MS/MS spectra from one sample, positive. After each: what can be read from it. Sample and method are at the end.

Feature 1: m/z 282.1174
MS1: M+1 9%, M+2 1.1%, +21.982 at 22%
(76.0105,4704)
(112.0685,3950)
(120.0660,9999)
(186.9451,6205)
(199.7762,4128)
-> Best ion formula, uncertain: C10H20NO8+. Another ion of the same compound would help confirm this. Much of the strong signal is not assigned to this ion. It comes off at 603 s. Energy setting: 40.

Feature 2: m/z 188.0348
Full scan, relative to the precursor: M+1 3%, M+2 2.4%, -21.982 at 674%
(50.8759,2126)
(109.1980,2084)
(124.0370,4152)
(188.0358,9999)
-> Ion formula C5H11NNaO3S+; adduct and structure open. This scan alone may not settle the call. It comes off at 586 s. Energy setting: 40.

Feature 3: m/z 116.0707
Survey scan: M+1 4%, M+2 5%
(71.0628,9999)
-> Ion formula C5H10NO2+; adduct and structure open. This scan alone may not settle the call. Much of the strong signal is not assigned to this ion. It comes off at 541 s. Energy setting: 40.

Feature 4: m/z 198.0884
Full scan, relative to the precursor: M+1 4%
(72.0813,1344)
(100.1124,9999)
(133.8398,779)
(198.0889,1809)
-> Best ion formula, uncertain: C6H17NO4P+. Class: Organic phosphoric acids and derivatives. It comes off at 557 s. Energy setting: 40.
Annotated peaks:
- 198.0889: C6H17NO4P+ (precursor)
- 100.1124: C6H14N+ (loss of H3PO4)
- 72.0813: C4H10N+

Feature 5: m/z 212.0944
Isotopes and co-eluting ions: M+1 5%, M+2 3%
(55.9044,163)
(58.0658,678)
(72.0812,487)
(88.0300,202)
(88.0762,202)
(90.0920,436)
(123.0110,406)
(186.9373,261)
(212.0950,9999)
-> Best ion formula, uncertain: C7H18NO4S+. Class: Organic sulfonic acids and derivatives. It comes off at 554 s. Energy setting: 40.
Structure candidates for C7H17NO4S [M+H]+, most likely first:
- 27% C[N+](C)(CCO)CCCS(=O)(=O)[O-]
- 3% CCN(CCO)CCCS(=O)(=O)O (in silico)
- 70% not listed
Annotated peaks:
- 212.0950: C7H18NO4S+ (precursor)
- 123.0110: C3H7O3S+ (loss of C4H11NO)
- 90.0920: C4H12NO+
- 88.0762: C4H10NO+
- 88.0300: C7H4+•
- 72.0812: C4H10N+
- 58.0658: C3H8N+

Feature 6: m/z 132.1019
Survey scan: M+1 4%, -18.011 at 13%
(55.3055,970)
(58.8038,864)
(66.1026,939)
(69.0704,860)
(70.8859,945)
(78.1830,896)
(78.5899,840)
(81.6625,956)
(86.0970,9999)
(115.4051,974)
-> Likely formula C6H13NO2 ([M+H]+, ion C6H14NO2+). Class: Carboxylic acids and derivatives. It comes off at 503 s. Energy setting: 40.
Structure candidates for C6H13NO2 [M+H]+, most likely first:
- 32% Leucine, CC(C)CC(N)C(=O)O
- 6% Isoleucine, CCC(C)C(N)C(=O)O
- 3% Norleucine, CCCCC(N)C(=O)O
- 59% not listed
Annotated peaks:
- 86.0970: C5H12N+ (loss of CH2O2)
- 69.0704: C5H9+ (loss of CH5NO2)

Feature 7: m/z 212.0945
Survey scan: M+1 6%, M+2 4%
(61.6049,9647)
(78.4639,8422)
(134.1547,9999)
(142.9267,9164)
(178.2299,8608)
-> Best ion formula, uncertain: C7H18NO4S+. This scan alone may not settle the call. Much of the strong signal is not assigned to this ion. It comes off at 566 s. Energy setting: 40.

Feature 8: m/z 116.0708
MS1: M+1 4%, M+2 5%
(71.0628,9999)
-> Ion formula C5H10NO2+; adduct and structure open. This scan alone may not settle the call. Much of the strong signal is not assigned to this ion. It comes off at 540 s. Energy setting: 40.

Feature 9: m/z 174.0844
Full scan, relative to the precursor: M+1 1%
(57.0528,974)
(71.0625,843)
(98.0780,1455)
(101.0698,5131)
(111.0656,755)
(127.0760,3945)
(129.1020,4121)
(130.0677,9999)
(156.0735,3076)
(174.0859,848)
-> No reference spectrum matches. Formula: undetermined. Precursor loses H2O to 156.0735. It comes off at 561 s. Energy setting: 40.

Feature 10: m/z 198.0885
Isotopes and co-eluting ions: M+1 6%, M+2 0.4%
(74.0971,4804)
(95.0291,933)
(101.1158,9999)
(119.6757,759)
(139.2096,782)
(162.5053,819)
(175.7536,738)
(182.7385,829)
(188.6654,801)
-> Ion formula C6H17NO4P+; adduct and structure open. This scan alone may not settle the call. Much of the strong signal is not assigned to this ion. It comes off at 569 s. Energy setting: 40.

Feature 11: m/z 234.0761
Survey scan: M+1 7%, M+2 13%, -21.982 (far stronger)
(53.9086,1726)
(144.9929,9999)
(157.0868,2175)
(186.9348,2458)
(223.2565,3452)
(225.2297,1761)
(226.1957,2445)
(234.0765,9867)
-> Best ion formula, uncertain: C7H17NNaO4S+. This scan alone may not settle the call. It comes off at 559 s. Energy setting: 40.

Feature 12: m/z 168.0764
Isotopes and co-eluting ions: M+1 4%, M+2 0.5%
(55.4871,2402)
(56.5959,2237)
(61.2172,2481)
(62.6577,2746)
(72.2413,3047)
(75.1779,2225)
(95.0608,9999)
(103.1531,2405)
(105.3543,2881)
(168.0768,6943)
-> Ion formula C7H10N3O2+; adduct and structure open. This scan alone may not settle the call. Much of the strong signal is not assigned to this ion. It comes off at 610 s. Energy setting: 40.

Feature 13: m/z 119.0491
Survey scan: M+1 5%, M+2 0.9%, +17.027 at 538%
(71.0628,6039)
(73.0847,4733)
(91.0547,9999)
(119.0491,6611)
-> Best ion formula, uncertain: C8H7O+. Another ion of the same compound would help confirm this. It comes off at 557 s. Energy setting: 40.

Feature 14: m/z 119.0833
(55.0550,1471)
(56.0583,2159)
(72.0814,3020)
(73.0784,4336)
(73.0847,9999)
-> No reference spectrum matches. Formula: undetermined. Precursor loses CH2O2 to 73.0784. The spectrum may be mixed. It comes off at 524 s. Energy setting: 40.

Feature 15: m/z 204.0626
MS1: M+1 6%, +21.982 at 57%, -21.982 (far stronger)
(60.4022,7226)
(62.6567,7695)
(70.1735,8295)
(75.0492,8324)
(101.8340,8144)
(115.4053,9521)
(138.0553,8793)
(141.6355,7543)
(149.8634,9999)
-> Ion formula C9H11NNaO3+; adduct and structure open. Another ion of the same compound would help confirm this. Much of the strong signal is not assigned to this ion. It comes off at 566 s. Energy setting: 40.

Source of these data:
MS platform: Thermo Q Exactive Orbitrap
Study design: Cell culture medium (DMEM with 10% fetal bovine serum) was treated with or without hydrogen peroxide to find catabolic products of tryptophan. The metabolomes of treated and untreated medium were compared by untargeted LC-MS.
Sample metadata: run type: medium control; treatment: untreated; material: DMEM with 10% fetal bovine serum; chromatography: HILIC; SeQuant ZIC-pHILIC 5um polymer, 150x2.1mm; group: NT
Title: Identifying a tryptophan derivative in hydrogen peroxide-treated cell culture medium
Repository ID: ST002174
